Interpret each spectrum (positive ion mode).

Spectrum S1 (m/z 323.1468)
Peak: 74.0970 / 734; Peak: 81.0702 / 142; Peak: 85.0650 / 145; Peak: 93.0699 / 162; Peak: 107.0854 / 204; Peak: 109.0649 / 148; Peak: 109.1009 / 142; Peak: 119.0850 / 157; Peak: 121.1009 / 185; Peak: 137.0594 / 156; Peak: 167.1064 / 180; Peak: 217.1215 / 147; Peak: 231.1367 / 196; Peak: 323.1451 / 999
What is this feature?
By mass alone: 109.0649 C7H9O+, 107.0854 C8H11+, 93.0699 C7H9+, 85.0650 C5H9O+, 81.0702 C6H9+, 74.0970 C4H12N+. tR 251 s.

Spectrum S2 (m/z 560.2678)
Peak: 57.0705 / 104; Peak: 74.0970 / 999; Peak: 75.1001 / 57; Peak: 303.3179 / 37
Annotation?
By mass alone: 74.0970 C4H12N+, 57.0705 C4H9+. tR 345 s.

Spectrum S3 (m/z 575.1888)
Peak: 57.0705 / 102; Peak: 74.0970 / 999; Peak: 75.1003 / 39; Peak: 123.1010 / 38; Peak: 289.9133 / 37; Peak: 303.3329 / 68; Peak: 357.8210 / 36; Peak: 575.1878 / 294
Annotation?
Composition C30H32NaO10+; not identified further. Another ion of the same compound would help confirm this. Some main peaks are unassigned, so the spectrum may be mixed. tR 277 s.

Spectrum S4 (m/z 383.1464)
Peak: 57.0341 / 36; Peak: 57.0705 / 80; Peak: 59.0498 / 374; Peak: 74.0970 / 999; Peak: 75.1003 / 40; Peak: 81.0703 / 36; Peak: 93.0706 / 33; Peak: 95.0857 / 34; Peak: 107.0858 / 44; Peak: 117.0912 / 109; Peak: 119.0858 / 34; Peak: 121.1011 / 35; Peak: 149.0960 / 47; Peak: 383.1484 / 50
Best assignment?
Best ion formula, uncertain: C20H24NaO6+. Another ion of the same compound would help confirm this. Some main peaks are unassigned, so the spectrum may be mixed. tR 242 s.

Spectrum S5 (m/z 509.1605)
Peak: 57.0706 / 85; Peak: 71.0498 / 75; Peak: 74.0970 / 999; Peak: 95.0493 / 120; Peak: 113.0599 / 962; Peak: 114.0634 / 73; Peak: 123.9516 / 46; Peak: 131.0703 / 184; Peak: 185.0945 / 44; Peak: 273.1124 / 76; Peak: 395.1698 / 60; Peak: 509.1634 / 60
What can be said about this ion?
Candidate ion formulas, none certain: C19H29N2O14+ 0.64. The first would be C19H28N2O14 as [M+H]+. If C19H29N2O14+: main product ions: 273.1124 C16H17O4+, 131.0703 C6H11O3+, 113.0599 C6H9O2+, 95.0493 C6H7O+, 74.0970 C4H12N+, 71.0498 C4H7O+, 57.0706 C4H9+. tR 345 s.

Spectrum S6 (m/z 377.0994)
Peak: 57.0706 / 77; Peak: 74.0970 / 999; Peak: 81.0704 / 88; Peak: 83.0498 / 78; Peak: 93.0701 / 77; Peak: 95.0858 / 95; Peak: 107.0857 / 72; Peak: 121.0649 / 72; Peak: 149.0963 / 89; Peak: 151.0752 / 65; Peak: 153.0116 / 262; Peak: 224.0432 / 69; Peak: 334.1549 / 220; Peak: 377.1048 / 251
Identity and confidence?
By mass alone: 149.0963 C10H13O+, 121.0649 C8H9O+, 107.0857 C8H11+, 95.0858 C7H11+, 93.0701 C7H9+, 83.0498 C5H7O+, 81.0704 C6H9+, 74.0970 C4H12N+. tR 272 s.

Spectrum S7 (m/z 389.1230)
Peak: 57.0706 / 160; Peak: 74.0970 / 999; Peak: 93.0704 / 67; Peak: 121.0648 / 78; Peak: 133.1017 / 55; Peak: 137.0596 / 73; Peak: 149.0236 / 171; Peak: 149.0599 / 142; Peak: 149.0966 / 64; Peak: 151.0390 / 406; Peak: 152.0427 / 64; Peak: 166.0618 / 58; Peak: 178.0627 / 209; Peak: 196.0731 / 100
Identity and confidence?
By mass alone: 151.0390 C8H7O3+, 149.0966 C10H13O+, 133.1017 C10H13+, 121.0648 C8H9O+, 93.0704 C7H9+, 74.0970 C4H12N+. tR 298 s.

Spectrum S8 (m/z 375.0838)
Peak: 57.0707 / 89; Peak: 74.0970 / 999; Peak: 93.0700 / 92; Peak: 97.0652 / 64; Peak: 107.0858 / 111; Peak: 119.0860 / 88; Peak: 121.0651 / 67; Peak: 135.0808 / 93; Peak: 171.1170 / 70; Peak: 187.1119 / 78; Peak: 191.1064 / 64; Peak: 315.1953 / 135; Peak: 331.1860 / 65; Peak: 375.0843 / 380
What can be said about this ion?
By mass alone: 171.1170 C13H15+, 135.0808 C9H11O+, 121.0651 C8H9O+, 119.0860 C9H11+, 107.0858 C8H11+, 97.0652 C6H9O+, 93.0700 C7H9+, 74.0970 C4H12N+. tR 307 s.

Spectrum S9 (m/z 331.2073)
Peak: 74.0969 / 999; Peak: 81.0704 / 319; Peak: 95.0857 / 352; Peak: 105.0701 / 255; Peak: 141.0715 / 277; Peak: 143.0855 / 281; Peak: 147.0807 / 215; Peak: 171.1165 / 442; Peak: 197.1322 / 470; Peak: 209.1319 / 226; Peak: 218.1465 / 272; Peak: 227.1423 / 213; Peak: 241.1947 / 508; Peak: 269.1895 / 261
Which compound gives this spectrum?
By mass alone: 143.0855 C11H11+, 105.0701 C8H9+, 95.0857 C7H11+, 81.0704 C6H9+, 74.0969 C4H12N+. tR 273 s.

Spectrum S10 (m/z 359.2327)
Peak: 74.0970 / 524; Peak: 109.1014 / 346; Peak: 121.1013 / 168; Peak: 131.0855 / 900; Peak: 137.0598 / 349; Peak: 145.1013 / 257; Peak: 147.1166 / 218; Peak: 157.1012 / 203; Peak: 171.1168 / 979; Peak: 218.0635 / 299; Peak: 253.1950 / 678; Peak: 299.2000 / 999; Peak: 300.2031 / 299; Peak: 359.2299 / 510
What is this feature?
By mass alone: 171.1168 C13H15+, 157.1012 C12H13+, 145.1013 C11H13+, 131.0855 C10H11+, 121.1013 C9H13+, 109.1014 C8H13+, 74.0970 C4H12N+. tR 291 s.

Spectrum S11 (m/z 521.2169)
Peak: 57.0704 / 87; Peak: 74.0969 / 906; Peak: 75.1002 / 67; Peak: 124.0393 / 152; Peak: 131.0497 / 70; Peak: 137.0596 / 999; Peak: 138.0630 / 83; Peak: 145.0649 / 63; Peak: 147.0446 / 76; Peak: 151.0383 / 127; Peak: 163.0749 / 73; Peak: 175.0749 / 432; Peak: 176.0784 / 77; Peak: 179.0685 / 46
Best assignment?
By mass alone: 145.0649 C10H9O+, 124.0393 C6H6NO2+, 74.0969 C4H12N+, 57.0704 C4H9+. tR 289 s.

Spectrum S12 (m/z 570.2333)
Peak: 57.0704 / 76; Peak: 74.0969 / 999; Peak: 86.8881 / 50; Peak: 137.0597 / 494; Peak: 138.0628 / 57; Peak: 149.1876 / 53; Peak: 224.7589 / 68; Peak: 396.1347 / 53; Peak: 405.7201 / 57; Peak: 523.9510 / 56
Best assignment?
Composition C30H36NO10+; not identified further. A better scan would help confirm this. Estimated probability 0.97. tR 274 s.
Peaks: m/z 57.0704 C4H9+ | m/z 137.0597 C8H9O2+

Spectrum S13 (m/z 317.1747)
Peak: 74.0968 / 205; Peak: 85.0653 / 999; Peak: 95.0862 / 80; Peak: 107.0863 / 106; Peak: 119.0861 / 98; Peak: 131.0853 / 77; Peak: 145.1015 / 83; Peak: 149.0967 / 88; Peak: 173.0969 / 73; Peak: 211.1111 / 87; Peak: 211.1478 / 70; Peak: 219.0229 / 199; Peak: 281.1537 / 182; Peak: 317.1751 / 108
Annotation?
Best ion formula, uncertain: C19H25O4+. Estimated probability 0.61. tR 318 s.
Peaks: m/z 85.0653 C5H9O+ | m/z 95.0862 C7H11+ | m/z 107.0863 C8H11+ | m/z 119.0861 C9H11+ | m/z 131.0853 C10H11+ | m/z 145.1015 C11H13+ | m/z 149.0967 C10H13O+ | m/z 173.0969 C12H13O+ | m/z 211.1478 C16H19+ | m/z 281.1537 C19H21O2+ loss of 2 H2O | m/z 317.1751 C19H25O4+ precursor

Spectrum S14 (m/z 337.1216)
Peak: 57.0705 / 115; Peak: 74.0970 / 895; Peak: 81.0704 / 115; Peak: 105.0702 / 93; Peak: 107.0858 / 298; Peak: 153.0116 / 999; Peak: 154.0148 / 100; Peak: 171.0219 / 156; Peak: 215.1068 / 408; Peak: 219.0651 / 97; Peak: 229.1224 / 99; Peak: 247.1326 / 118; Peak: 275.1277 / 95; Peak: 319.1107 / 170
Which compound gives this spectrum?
By mass alone: 107.0858 C8H11+, 105.0702 C8H9+, 81.0704 C6H9+, 74.0970 C4H12N+. tR 254 s.

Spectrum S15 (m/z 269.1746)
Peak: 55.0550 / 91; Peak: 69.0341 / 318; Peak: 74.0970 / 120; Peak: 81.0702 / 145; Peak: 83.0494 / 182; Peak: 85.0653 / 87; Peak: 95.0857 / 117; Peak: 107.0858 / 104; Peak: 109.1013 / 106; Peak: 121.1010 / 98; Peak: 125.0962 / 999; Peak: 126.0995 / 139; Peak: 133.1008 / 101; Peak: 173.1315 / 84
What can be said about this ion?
Likely formula C15H24O4 ([M+H]+, ion C15H25O4+). Estimated probability 0.85. tR 301 s.
Peaks: m/z 55.0550 C4H7+ | m/z 69.0341 C4H5O+ | m/z 81.0702 C6H9+ | m/z 83.0494 C5H7O+ | m/z 85.0653 C5H9O+ | m/z 95.0857 C7H11+ | m/z 107.0858 C8H11+ | m/z 109.1013 C8H13+ | m/z 121.1010 C9H13+ | m/z 125.0962 C8H13O+ | m/z 133.1008 C10H13+

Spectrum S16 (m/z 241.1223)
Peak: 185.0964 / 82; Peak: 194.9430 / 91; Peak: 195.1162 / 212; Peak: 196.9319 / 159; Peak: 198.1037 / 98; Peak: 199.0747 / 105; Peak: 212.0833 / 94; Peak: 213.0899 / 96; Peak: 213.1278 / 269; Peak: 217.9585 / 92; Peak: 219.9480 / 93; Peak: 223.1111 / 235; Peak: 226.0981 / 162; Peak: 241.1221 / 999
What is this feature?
Composition C16H17O2+; not identified further. tR 325 s.

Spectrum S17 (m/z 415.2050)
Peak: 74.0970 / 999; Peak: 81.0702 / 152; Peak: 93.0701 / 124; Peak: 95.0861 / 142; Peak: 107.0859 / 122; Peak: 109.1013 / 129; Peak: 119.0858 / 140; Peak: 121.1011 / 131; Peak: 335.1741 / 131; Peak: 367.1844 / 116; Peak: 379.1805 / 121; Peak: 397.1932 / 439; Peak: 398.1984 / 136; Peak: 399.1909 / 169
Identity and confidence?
By mass alone: 121.1011 C9H13+, 119.0858 C9H11+, 109.1013 C8H13+, 107.0859 C8H11+, 95.0861 C7H11+, 93.0701 C7H9+, 81.0702 C6H9+, 74.0970 C4H12N+. tR 355 s.

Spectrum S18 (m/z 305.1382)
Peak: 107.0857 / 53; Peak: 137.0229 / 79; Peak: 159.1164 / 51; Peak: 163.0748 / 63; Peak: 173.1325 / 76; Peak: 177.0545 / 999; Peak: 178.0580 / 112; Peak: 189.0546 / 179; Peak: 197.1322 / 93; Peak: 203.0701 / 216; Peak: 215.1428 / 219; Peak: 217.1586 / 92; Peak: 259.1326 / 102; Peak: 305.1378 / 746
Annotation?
Likely formula C17H20O5 ([M+H]+, ion C17H21O5+). Estimated probability 0.85. tR 270 s.
Peaks: m/z 107.0857 C8H11+ | m/z 137.0229 C7H5O3+ | m/z 159.1164 C12H15+ | m/z 173.1325 C13H17+ | m/z 177.0545 C10H9O3+ | m/z 189.0546 C11H9O3+ | m/z 197.1322 C15H17+ | m/z 203.0701 C12H11O3+ | m/z 215.1428 C15H19O+ loss of C2H2O4 | m/z 217.1586 C15H21O+ loss of C2O4 | m/z 259.1326 C16H19O3+ loss of CH2O2 | m/z 305.1378 C17H21O5+ precursor
Chance of each structure for C17H20O5 [M+H]+: CC1(C(=O)O)CCCC2(C)c3ccc(O)c(O)c3C(=O)CC12 (in silico): 9% | CC1(C(=O)O)CCCC2(C)c3cc(O)c(O)cc3C(=O)CC12 (in silico): 3% | not listed: 88%

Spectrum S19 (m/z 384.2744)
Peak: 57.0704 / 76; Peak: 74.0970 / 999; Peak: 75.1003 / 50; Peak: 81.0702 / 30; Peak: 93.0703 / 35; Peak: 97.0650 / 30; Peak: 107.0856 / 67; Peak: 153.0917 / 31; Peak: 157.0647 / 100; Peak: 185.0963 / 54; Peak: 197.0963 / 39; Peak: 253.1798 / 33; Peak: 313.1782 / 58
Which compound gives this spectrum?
Best ion formula, uncertain: C21H38NO5+. Estimated probability 0.80. tR 261 s.
Peaks: m/z 57.0704 C4H9+ | m/z 107.0856 C8H11+ | m/z 157.0647 C11H9O+ | m/z 185.0963 C13H13O+

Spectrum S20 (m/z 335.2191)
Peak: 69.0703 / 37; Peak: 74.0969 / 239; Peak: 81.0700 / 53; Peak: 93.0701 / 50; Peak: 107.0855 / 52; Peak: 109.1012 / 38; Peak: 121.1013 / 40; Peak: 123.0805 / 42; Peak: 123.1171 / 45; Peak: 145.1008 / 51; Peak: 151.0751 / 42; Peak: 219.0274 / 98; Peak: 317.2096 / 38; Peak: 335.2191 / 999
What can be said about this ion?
Best ion formula, uncertain: C18H32NaO4+. Another ion of the same compound would help confirm this. Estimated probability 0.75. tR 288 s.
Peaks: m/z 69.0703 C5H9+ | m/z 81.0700 C6H9+ | m/z 93.0701 C7H9+ | m/z 107.0855 C8H11+ | m/z 109.1012 C8H13+ | m/z 121.1013 C9H13+ | m/z 123.0805 C8H11O+ | m/z 123.1171 C9H15+ | m/z 145.1008 C11H13+ | m/z 151.0751 C9H11O2+ | m/z 317.2096 C18H30NaO3+ loss of H2O | m/z 335.2191 C18H32NaO4+ precursor

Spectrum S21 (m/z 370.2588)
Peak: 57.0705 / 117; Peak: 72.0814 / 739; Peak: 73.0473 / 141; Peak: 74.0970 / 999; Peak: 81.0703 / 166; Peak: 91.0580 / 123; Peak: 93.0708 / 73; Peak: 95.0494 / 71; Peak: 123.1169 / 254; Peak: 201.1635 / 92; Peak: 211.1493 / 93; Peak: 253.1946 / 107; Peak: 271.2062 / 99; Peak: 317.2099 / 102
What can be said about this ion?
Composition C20H36NO5+; not identified further. A better scan would help confirm this. Estimated probability 0.98. tR 347 s.
Peaks: m/z 57.0705 C4H9+ | m/z 81.0703 C6H9+ | m/z 93.0708 C7H9+ | m/z 95.0494 C6H7O+ | m/z 123.1169 C9H15+ | m/z 201.1635 C15H21+ | m/z 271.2062 C19H27O+ loss of CH9NO4

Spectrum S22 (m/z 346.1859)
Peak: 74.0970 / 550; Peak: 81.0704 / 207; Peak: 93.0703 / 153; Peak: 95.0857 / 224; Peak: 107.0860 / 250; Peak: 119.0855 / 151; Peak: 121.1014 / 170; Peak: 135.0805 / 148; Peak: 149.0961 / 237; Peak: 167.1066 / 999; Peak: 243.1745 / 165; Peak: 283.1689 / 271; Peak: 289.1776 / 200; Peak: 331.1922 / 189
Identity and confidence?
Best ion formula, uncertain: C16H28NO7+. Estimated probability 0.58. tR 243 s.
Peaks: m/z 81.0704 C6H9+ | m/z 93.0703 C7H9+ | m/z 95.0857 C7H11+ | m/z 107.0860 C8H11+ | m/z 119.0855 C9H11+ | m/z 121.1014 C9H13+ | m/z 135.0805 C9H11O+ | m/z 149.0961 C10H13O+ | m/z 167.1066 C10H15O2+

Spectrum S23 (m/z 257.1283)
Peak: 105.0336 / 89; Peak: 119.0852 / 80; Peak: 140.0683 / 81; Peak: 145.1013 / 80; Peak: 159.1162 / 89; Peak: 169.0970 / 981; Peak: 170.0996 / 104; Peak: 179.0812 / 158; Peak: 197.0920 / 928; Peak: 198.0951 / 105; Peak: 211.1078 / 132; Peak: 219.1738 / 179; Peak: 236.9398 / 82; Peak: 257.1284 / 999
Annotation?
Best ion formula, uncertain: C15H17N2O2+. tR 293 s.

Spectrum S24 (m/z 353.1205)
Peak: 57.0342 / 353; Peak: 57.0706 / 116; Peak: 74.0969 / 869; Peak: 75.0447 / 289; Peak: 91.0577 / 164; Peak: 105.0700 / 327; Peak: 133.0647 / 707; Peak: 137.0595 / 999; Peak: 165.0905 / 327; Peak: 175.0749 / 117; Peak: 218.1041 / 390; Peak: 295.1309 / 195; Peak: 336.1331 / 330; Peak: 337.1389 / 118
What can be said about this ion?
By mass alone: 133.0647 C9H9O+, 105.0700 C8H9+, 75.0447 C3H7O2+, 74.0969 C4H12N+. tR 355 s.

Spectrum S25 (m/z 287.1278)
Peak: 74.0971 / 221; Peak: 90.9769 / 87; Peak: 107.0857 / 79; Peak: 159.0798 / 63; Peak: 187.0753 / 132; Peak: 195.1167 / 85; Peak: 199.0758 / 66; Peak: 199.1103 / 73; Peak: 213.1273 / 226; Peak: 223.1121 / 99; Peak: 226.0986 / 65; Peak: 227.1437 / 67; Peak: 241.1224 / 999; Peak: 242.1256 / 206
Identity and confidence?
Likely formula C17H18O4 ([M+H]+, ion C17H19O4+). Estimated probability 0.80. tR 324 s.
Peaks: m/z 107.0857 C8H11+ | m/z 187.0753 C12H11O2+ | m/z 195.1167 C15H15+ loss of C2H4O4 | m/z 199.0758 C13H11O2+ loss of C4H8O2 | m/z 213.1273 C15H17O+ loss of C2H2O3 | m/z 223.1121 C16H15O+ loss of CH2O2 + H2O | m/z 241.1224 C16H17O2+ loss of CH2O2

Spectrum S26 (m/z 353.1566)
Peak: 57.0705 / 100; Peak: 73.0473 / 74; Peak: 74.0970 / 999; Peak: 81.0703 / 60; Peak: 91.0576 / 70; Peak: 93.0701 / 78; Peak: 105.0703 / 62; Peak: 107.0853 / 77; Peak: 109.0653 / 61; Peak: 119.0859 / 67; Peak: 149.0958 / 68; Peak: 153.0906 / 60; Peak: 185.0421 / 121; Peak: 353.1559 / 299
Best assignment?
By mass alone: 119.0859 C9H11+, 109.0653 C7H9O+, 107.0853 C8H11+, 105.0703 C8H9+, 93.0701 C7H9+, 81.0703 C6H9+, 74.0970 C4H12N+. tR 252 s.

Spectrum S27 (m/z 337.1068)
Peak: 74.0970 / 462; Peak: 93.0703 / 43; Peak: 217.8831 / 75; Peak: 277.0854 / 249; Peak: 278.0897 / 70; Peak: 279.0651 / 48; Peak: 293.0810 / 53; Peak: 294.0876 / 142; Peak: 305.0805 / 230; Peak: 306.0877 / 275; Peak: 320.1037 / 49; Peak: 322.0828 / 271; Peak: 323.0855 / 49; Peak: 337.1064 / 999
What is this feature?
Likely formula C20H16O5 ([M+H]+, ion C20H17O5+). tR 270 s.

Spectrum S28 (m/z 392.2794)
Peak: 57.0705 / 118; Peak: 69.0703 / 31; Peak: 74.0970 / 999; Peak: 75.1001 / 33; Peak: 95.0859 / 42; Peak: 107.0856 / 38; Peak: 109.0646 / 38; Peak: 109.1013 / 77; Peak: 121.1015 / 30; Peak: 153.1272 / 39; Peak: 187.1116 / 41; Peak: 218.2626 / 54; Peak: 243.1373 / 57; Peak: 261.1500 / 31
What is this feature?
Likely formula C23H37NO4 ([M+H]+, ion C23H38NO4+). Estimated probability 0.80. tR 262 s.
Peaks: m/z 57.0705 C4H9+ | m/z 74.0970 C4H12N+ | m/z 95.0859 C7H11+ | m/z 109.1013 C8H13+ | m/z 187.1116 C13H15O+
Chance of each structure for C23H37NO4 [M+H]+: CCN(CC)C(=O)C1CCC2C3CCC(=O)C(C)(CCC(=O)O)C3CCC12C: 20% | methyl 4-[11-(butylamino)-11-oxoundecoxy]benzoate, CCCCNC(=O)CCCCCCCCCCOc1ccc(C(=O)OC)cc1: 13% | not listed: 67%

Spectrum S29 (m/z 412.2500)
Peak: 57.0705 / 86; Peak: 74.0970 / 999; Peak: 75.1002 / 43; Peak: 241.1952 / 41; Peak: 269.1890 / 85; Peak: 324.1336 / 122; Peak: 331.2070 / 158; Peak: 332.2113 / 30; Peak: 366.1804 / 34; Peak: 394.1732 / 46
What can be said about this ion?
By mass alone: 74.0970 C4H12N+, 57.0705 C4H9+. tR 273 s.

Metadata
Source given for the study: environmental samples
MS platform: Q Exactive HF
Preparation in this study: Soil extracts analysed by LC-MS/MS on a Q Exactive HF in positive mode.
Material: forest soil
Method: positive mode LC-MS/MS, Q Exactive HF
Setting: forest
Study: Tuebingen Forest Soil Meta-Metabolome
Tags: Soil, Meta-Metabolome
